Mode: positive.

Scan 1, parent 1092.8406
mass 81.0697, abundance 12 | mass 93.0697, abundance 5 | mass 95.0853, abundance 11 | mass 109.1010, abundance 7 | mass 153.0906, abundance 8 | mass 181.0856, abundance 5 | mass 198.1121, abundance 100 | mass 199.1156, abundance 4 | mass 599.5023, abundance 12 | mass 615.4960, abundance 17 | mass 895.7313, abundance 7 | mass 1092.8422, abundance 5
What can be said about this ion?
Low-mass fragments fit 109.1010 C8H13+, 95.0853 C7H11+, 93.0697 C7H9+, 81.0697 C6H9+. Observed at 605 s.

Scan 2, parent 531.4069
mass 55.0180, abundance 4, id C3H3O+ | mass 57.0701, abundance 29, id C4H9+ | mass 69.0699, abundance 8, id C5H9+ | mass 71.0855, abundance 26, id C5H11+ | mass 73.0283, abundance 24, id C3H5O2+ | mass 77.0054, abundance 6, id C2H5OS+ | mass 83.0853, abundance 4, id C6H11+ | mass 85.1009, abundance 16, id C6H13+ | mass 97.1012, abundance 7, id C7H13+ | mass 105.0003, abundance 100, id C3H5O2S+ | mass 111.1165, abundance 4, id C8H15+ | mass 123.0108, abundance 4, id C3H7O3S+ | mass 146.0266, abundance 4
Identity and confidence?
Likely CCCCCCCCCCCCOC(=O)CCSCCC(=O)OCCCCCCC(O)CCCCC or a close isomer (C30H58O5S, [M+H]+). Likely class: Carboxylic acids and derivatives. Observed at 606 s.
Candidates for C30H58O5S [M+H]+, with the chance of each: Didodecyl 3,3'-sulphinylbispropionate, CCCCCCCCCCCCOC(=O)CC[S+]([O-])CCC(=O)OCCCCCCCCCCCC (30%); CCCCCCCCCCCCOC(=O)CCSCCC(=O)OCCCCCCC(O)CCCCC (5%); CCCCCCCCCCCCOC(=O)CCSCC(O)C(=O)OCCCCCCCCCCCC (4%); CC(C)CCCCCCCCCOC(=O)CC[S+]([O-])CCC(=O)OCCCCCCCCCC(C)C (in silico) (3%); CCCCCCCCCCCCOC(=O)CCSCCC(=O)OCCCCCCCCCCCCO (in silico) (3%); none of these (55%)

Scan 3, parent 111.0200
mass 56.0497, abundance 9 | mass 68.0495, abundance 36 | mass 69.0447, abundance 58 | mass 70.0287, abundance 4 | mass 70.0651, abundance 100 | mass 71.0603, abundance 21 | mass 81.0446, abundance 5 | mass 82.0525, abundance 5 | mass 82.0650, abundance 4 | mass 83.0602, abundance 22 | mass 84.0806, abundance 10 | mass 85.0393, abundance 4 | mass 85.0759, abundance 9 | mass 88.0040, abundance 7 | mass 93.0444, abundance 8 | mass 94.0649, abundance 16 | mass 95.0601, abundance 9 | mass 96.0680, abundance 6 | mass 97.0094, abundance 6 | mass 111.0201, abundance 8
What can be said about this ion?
No annotation. Observed at 607 s.

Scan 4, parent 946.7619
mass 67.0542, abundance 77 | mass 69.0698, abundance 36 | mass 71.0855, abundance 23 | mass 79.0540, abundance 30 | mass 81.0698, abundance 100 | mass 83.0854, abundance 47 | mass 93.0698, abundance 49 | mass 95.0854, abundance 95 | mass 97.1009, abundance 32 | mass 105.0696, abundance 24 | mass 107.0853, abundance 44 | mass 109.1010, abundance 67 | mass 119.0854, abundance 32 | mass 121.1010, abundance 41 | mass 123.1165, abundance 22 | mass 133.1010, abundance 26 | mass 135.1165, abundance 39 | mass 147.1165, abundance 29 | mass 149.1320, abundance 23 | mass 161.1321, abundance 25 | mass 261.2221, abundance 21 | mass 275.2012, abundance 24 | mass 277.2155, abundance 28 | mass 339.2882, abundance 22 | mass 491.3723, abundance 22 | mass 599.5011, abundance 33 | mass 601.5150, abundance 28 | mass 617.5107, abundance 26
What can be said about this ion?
Low-mass fragments fit 161.1321 C12H17+, 149.1320 C11H17+, 147.1165 C11H15+, 135.1165 C10H15+, 133.1010 C10H13+, 123.1165 C9H15+, 121.1010 C9H13+, 119.0854 C9H11+, 109.1010 C8H13+, 107.0853 C8H11+, 105.0696 C8H9+, 97.1009 C7H13+, 95.0854 C7H11+, 93.0698 C7H9+, 83.0854 C6H11+, 81.0698 C6H9+, 79.0540 C6H7+, 71.0855 C5H11+, 69.0698 C5H9+, 67.0542 C5H7+. Observed at 608 s.

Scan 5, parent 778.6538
mass 55.0544, abundance 32, id C4H7+ | mass 57.0701, abundance 65, id C4H9+ | mass 67.0542, abundance 55, id C5H7+ | mass 69.0699, abundance 50, id C5H9+ | mass 79.0543, abundance 23, id C6H7+ | mass 81.0697, abundance 71, id C6H9+ | mass 83.0854, abundance 54, id C6H11+ | mass 93.0699, abundance 42, id C7H9+ | mass 95.0853, abundance 100, id C7H11+ | mass 97.1010, abundance 46, id C7H13+ | mass 107.0855, abundance 40, id C8H11+ | mass 109.1010, abundance 66, id C8H13+ | mass 121.1012, abundance 49, id C9H13+ | mass 125.0961, abundance 23, id C8H13O+ | mass 127.1115, abundance 44, id C8H15O+ | mass 135.1166, abundance 45, id C10H15+ | mass 147.1164, abundance 21, id C11H15+ | mass 149.1325, abundance 27, id C11H17+ | mass 163.1477, abundance 25, id C12H19+ | mass 243.2100, abundance 38, id C18H27+ | mass 261.2203, abundance 46, id C18H29O+ | mass 337.2723, abundance 20, id C21H37O3+ | mass 339.2885, abundance 58, id C21H39O3+ | mass 461.3617, abundance 29, id C29H49O4+ | mass 465.3912, abundance 49 | mass 479.3702, abundance 35 | mass 481.3879, abundance 40, id C29H53O5+ | mass 601.5190, abundance 48, id C39H69O4+
What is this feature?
Ion formula probably C47H88NO7+. Observed at 608 s.

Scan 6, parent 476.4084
mass 57.0701, abundance 19, id C4H9+ | mass 69.0698, abundance 11, id C5H9+ | mass 71.0854, abundance 16, id C5H11+ | mass 81.0699, abundance 9, id C6H9+ | mass 85.1010, abundance 13, id C6H13+ | mass 95.0854, abundance 7, id C7H11+ | mass 151.0756, abundance 15, id C9H11O2+ | mass 165.0539, abundance 4, id C9H9O3+ | mass 165.0909, abundance 8, id C10H13O2+ | mass 167.0699, abundance 100, id C9H11O3+ | mass 177.0908, abundance 7, id C11H13O2+ | mass 179.0703, abundance 8, id C10H11O3+ | mass 189.0905, abundance 7, id C12H13O2+ | mass 193.0855, abundance 12, id C11H13O3+ | mass 207.1017, abundance 13, id C12H15O3+ | mass 217.1204, abundance 6 | mass 221.1166, abundance 9, id C13H17O3+ | mass 235.1330, abundance 8, id C14H19O3+ | mass 431.3505, abundance 62, id C28H47O3+ | mass 432.3514, abundance 13
What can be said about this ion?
Ion formula probably C30H54NO3+. The call may need more than this one scan. Observed at 609 s.

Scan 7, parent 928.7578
mass 67.0542, abundance 77, id C5H7+ | mass 69.0698, abundance 30, id C5H9+ | mass 71.0854, abundance 19, id C5H11+ | mass 79.0541, abundance 27, id C6H7+ | mass 81.0697, abundance 100, id C6H9+ | mass 83.0853, abundance 30, id C6H11+ | mass 91.0539, abundance 25, id C7H7+ | mass 93.0697, abundance 47, id C7H9+ | mass 95.0853, abundance 88, id C7H11+ | mass 97.1010, abundance 19, id C7H13+ | mass 99.0802, abundance 20, id C6H11O+ | mass 105.0697, abundance 25, id C8H9+ | mass 107.0853, abundance 43, id C8H11+ | mass 109.1009, abundance 52, id C8H13+ | mass 119.0853, abundance 27, id C9H11+ | mass 121.1009, abundance 38, id C9H13+ | mass 123.1164, abundance 25, id C9H15+ | mass 133.1009, abundance 34, id C10H13+ | mass 135.1165, abundance 26, id C10H15+ | mass 147.1165, abundance 31, id C11H15+ | mass 149.1322, abundance 22, id C11H17+ | mass 161.1321, abundance 19, id C12H17+ | mass 275.1999, abundance 31, id C18H27O2+ | mass 277.2157, abundance 35, id C18H29O2+ | mass 293.2112, abundance 41, id C18H29O3+ | mass 599.5020, abundance 36, id C39H67O4+ | mass 613.4790, abundance 48 | mass 631.4896, abundance 18
What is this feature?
Ion formula probably C57H102NO8+. Observed at 610 s.

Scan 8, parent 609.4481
mass 67.0543, abundance 11, id C5H7+ | mass 81.0698, abundance 9, id C6H9+ | mass 95.0489, abundance 12, id C6H7O+ | mass 107.0853, abundance 13, id C8H11+ | mass 109.1010, abundance 100, id C8H13+ | mass 114.0548, abundance 9 | mass 119.0853, abundance 14, id C9H11+ | mass 123.0437, abundance 12, id C7H7O2+ | mass 133.1009, abundance 13, id C10H13+ | mass 141.0543, abundance 15, id C7H9O3+ | mass 145.1009, abundance 16, id C11H13+ | mass 147.1165, abundance 19, id C11H15+ | mass 157.0975, abundance 9 | mass 159.1165, abundance 9, id C12H15+ | mass 187.1478, abundance 13, id C14H19+ | mass 189.1633, abundance 16, id C14H21+ | mass 194.1174, abundance 18 | mass 195.1196, abundance 9 | mass 201.1635, abundance 8, id C15H21+ | mass 221.1161, abundance 8, id C13H17O3+ | mass 247.1324, abundance 12, id C15H19O3+ | mass 273.1477, abundance 9, id C17H21O3+ | mass 293.1896, abundance 11, id C21H25O+ | mass 311.1996, abundance 18, id C21H27O2+ | mass 329.2103, abundance 53, id C21H29O3+ | mass 454.3099, abundance 12 | mass 482.3037, abundance 8 | mass 609.4540, abundance 20, id C39H61O5+ precursor
Best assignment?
Ion formula probably C39H61O5+. A better scan would help confirm this. Observed at 610 s.

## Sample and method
Organism: Alternaria
Acquired on: Q Exactive
Run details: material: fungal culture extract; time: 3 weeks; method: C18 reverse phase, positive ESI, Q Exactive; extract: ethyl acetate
Project: Chemical and Genetic Fungal Diversity
